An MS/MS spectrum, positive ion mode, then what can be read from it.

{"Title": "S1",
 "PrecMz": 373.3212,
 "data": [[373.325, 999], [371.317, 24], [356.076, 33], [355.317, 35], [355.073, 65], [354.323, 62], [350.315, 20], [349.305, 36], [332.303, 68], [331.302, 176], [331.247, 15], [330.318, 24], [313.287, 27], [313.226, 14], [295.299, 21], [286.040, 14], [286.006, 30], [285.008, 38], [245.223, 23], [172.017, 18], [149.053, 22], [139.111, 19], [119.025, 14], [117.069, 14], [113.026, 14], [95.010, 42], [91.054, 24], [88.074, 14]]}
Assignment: Fragments with one fitting formula: 91.054 C7H7+, 88.074 C4H10NO+. No confident formula. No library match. Eluted at 337 s.

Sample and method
Source: Homo sapiens
Acquired on: maXis
Sample metadata: run type: standard
Title: DrugMetabolism
Repository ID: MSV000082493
